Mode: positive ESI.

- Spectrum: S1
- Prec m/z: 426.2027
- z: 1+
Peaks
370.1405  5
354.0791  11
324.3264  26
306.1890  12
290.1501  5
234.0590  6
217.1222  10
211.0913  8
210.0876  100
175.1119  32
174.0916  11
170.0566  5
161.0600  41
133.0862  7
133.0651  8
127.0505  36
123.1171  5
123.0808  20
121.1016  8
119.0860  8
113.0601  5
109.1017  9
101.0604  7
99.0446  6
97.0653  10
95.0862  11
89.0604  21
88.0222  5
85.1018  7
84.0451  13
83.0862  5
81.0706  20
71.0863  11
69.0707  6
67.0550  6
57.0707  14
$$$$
Small ions: 127.0505 C5H7N2O2+, 123.0808 C8H11O+, 95.0862 C7H11+, 89.0604 C4H9O2+, 84.0451 C4H6NO+, 81.0706 C6H9+, 71.0863 C5H11+, 57.0707 C4H9+. Commonly read as 89.0604 (polyethylene glycol unit), though other structures fit. Formula candidates: C23H28N3O5+ 0.70. Top candidate: [M+H]+ of C23H27N3O5. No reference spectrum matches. Elutes at 1618 s.

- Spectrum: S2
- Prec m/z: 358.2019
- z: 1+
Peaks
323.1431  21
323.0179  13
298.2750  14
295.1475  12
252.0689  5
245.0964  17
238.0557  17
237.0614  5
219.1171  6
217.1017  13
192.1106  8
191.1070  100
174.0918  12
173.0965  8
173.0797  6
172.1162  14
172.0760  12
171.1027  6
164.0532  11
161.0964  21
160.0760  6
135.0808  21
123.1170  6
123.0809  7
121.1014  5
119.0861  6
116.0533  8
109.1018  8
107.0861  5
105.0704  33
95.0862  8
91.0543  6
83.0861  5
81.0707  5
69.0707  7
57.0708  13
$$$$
Main product ions: 191.1070 C12H15O2+, 105.0704 C8H9+. Likely Bisphenol A diglycidyl ether, CC(C)(c1ccc(OCC2CO2)cc1)c1ccc(OCC2CO2)cc1 or a close isomer (C21H24O4, [M+NH4]+). Likely class: Benzene and substituted derivatives. Estimated probability 0.90. Elutes at 1615 s.
Chance of each structure for C21H24O4 [M+NH4]+: Bisphenol A diglycidyl ether, CC(C)(c1ccc(OCC2CO2)cc1)c1ccc(OCC2CO2)cc1 (32%); CC(C)(c1ccc(OCC2CO2)cc1)c1ccc(C2COOC2)cc1 (4%); other (64%)

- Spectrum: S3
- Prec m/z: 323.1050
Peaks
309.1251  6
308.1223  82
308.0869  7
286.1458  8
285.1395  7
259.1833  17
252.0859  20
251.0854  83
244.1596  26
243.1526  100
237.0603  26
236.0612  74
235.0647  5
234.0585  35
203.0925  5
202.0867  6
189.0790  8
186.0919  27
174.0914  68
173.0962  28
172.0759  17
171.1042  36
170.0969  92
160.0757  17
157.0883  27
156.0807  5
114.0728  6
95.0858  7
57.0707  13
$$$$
Small ions: 95.0858 C7H11+, 57.0707 C4H9+. No confident formula. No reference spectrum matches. Elutes at 1616 s.

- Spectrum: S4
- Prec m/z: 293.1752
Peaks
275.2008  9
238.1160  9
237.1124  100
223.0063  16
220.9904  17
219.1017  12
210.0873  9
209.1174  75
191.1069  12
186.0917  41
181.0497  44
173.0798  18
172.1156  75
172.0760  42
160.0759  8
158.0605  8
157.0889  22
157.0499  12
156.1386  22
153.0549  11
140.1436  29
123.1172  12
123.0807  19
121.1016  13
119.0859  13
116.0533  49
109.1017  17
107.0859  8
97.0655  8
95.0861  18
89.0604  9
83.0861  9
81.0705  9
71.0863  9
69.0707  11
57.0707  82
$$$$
Losses from the precursor: C4H8 to 237.1124. Fragments: 237.1124 C13H17O4+, 209.1174 C12H17O3+, 181.0497 C9H9O4+, 57.0707 C4H9+. Tentative composition C17H25O4+. Estimated probability 0.81. Elutes at 1618 s.

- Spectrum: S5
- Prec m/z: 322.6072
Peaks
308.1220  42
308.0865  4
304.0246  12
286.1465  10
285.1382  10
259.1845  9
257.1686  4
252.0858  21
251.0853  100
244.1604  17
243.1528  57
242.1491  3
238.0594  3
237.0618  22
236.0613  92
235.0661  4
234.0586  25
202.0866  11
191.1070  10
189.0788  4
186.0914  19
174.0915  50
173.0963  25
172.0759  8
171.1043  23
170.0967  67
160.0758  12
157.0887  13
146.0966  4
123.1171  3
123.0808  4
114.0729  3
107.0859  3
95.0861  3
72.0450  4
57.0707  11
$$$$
Small ions: 57.0707 C4H9+. No confident formula. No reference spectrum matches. Elutes at 1617 s.

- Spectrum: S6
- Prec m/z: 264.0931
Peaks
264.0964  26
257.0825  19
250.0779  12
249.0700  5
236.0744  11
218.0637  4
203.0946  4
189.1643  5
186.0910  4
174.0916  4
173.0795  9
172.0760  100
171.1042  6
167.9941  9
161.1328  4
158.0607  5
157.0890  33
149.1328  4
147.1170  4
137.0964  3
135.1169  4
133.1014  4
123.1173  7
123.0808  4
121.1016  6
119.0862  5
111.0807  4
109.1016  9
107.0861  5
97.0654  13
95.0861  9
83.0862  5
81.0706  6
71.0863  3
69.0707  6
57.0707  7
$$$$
Small ions: 57.0707 C4H9+. No confident formula. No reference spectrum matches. Elutes at 1616 s.

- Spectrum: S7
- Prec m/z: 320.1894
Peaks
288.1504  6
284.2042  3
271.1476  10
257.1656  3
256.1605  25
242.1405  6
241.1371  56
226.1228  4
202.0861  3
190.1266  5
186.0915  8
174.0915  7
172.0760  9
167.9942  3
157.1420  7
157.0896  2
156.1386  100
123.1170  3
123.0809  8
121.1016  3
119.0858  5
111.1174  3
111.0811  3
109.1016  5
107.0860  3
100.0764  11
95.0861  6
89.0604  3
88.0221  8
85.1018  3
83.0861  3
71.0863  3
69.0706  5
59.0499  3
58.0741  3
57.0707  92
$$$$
Small ions: 100.0764 C5H10NO+, 95.0861 C7H11+, 57.0707 C4H9+. No confident formula. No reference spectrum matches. Elutes at 1618 s.

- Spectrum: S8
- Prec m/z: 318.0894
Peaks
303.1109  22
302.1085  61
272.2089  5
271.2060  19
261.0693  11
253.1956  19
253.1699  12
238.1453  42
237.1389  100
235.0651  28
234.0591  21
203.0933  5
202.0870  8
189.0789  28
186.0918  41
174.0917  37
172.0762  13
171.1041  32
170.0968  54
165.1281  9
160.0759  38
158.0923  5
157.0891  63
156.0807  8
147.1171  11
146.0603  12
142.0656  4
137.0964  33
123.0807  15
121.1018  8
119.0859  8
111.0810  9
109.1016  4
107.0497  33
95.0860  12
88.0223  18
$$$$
Small ions: 147.1171 C11H15+, 121.1018 C9H13+, 119.0859 C9H11+, 111.0810 C7H11O+, 107.0497 C7H7O+, 95.0860 C7H11+. No confident formula. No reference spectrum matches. Elutes at 1615 s.

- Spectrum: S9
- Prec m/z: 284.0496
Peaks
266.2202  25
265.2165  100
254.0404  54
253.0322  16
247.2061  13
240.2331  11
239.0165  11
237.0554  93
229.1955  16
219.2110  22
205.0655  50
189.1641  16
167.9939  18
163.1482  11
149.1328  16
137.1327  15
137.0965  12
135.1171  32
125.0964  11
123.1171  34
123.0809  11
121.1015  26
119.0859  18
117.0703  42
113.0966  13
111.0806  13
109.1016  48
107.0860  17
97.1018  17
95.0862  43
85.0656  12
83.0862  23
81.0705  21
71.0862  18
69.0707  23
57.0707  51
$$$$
Losses from the precursor: CH2O to 254.0404. Small ions: 83.0862 C6H11+, 81.0705 C6H9+, 71.0862 C5H11+, 69.0707 C5H9+, 57.0707 C4H9+. No confident formula. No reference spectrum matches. Elutes at 1619 s.

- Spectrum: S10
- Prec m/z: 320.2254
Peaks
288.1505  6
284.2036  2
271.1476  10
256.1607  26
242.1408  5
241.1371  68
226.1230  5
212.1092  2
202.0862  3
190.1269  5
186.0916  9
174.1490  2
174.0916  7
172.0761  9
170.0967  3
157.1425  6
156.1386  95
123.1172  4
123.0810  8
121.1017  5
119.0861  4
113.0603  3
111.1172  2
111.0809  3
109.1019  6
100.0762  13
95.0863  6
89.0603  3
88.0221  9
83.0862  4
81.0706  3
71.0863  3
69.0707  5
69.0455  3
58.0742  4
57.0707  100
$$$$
Small ions: 109.1019 C8H13+, 100.0762 C5H10NO+, 95.0863 C7H11+, 69.0707 C5H9+, 57.0707 C4H9+. No confident formula. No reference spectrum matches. Elutes at 1618 s.

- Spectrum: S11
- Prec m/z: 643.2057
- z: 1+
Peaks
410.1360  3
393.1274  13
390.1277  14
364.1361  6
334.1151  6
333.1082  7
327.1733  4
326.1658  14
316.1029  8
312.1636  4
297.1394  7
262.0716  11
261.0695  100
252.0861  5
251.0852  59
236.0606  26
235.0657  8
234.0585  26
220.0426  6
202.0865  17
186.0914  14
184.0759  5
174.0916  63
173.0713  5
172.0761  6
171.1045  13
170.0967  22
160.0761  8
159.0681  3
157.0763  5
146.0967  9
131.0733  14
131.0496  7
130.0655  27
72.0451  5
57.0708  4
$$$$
Small ions: 146.0967 C10H12N+, 130.0655 C9H8N+. Commonly read as 130.0655 (indole methylene), though other structures fit. No confident formula. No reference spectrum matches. Elutes at 1616 s.

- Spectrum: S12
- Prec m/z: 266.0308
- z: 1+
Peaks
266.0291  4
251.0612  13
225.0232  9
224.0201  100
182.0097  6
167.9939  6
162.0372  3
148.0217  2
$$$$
Losses from the precursor: C2H2O to 224.0201. Tentative composition C12H12NO2S2+. The call may need more than this one scan. Estimated probability 0.65. Elutes at 1617 s.
Chance of each structure for C12H11NO2S2 [M+H]+: 3-(1,3-Benzothiazol-2-ylthio)pentane-2,4-dione, CC(=O)C(Sc1nc2ccccc2s1)C(C)=O (45%); other (55%)

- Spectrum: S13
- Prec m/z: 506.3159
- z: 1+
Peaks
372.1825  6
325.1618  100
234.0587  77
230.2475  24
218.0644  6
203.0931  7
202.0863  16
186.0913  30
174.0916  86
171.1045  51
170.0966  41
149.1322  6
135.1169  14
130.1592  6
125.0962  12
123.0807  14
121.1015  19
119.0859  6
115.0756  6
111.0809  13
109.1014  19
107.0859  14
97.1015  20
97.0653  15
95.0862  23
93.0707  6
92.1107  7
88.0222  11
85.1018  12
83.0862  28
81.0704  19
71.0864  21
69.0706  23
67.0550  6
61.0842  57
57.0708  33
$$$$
Small ions: 121.1015 C9H13+, 109.1014 C8H13+, 97.1015 C7H13+, 95.0862 C7H11+, 83.0862 C6H11+, 71.0864 C5H11+, 69.0706 C5H9+, 57.0708 C4H9+. No confident formula. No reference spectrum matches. Elutes at 1616 s.

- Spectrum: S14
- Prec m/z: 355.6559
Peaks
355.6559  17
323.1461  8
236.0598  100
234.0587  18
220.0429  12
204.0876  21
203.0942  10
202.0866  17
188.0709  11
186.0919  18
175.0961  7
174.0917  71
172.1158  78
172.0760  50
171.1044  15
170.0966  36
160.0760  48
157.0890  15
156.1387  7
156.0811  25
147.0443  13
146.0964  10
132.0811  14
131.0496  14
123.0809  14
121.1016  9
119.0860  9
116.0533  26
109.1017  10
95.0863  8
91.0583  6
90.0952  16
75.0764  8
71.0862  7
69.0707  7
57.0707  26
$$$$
Small ions: 132.0811 C9H10N+, 123.0809 C8H11O+, 121.1016 C9H13+, 119.0860 C9H11+, 109.1017 C8H13+, 95.0863 C7H11+, 71.0862 C5H11+, 57.0707 C4H9+. No confident formula. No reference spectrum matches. Elutes at 1615 s.

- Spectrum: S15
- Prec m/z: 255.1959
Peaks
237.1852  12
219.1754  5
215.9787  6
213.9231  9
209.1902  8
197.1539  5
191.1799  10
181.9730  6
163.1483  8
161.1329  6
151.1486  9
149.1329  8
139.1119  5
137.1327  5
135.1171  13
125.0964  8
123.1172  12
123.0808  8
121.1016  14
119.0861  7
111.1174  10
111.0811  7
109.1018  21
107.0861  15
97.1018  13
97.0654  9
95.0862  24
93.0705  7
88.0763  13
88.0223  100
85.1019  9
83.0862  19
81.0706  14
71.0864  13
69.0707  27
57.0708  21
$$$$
Losses from the precursor: H2O to 237.1852, CH2O2 + H2O to 191.1799. Main product ions: 95.0862 C7H11+, 69.0707 C5H9+. Ion C15H27O3+, likely [M+H]+ of C15H26O3; structure open. Estimated probability 0.77. Elutes at 1614 s.

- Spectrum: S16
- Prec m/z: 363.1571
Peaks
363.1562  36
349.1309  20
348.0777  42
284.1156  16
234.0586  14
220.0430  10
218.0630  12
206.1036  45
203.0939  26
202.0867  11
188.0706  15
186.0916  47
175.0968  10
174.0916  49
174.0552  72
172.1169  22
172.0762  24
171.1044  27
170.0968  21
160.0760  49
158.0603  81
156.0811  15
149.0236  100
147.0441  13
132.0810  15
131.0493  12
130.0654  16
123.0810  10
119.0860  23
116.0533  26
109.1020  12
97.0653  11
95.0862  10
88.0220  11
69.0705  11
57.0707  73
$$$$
Ion formula C21H24NaO4+; adduct and structure open. Another ion of the same compound would help confirm this. Some main peaks are unassigned, so the spectrum may be mixed. Elutes at 1618 s.

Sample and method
Source given for the study: environmental samples
Study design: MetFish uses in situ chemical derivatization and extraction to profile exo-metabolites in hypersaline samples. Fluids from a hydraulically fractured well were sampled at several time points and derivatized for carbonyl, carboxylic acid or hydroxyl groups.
Method: amino acid targeted analysis
Material: fracking fluid
Study: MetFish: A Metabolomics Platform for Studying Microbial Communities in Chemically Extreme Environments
